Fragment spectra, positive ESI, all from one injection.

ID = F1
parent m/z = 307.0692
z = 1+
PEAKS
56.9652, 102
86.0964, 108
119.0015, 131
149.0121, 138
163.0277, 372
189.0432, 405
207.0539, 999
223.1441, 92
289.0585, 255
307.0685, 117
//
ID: Reads as metal adduct ion. Estimated probability 0.64. Elutes at 0.4 min.

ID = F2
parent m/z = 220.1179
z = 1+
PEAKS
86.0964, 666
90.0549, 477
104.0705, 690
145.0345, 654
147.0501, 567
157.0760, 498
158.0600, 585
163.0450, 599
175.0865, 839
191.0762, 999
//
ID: C9H18NO5+; most likely C9H17NO5 as [M+H]+. No structure assigned. Some main peaks are unassigned, so the spectrum may be mixed. Elutes at 0.4 min.

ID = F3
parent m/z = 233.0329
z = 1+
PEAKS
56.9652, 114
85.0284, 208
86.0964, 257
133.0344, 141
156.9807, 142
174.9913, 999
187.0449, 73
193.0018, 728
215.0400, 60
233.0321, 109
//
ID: Reads as metal adduct ion. Estimated probability 0.55. Elutes at 0.4 min.

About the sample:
Source: Homo sapiens
MS platform: Q Exactive
Study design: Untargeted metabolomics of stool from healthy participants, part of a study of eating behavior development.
This injection: method: C18 RP-UHPLC, Q Exactive, positive mode; clinical group: healthy; extract: ethanol-water (9:1); material: stool
Dataset: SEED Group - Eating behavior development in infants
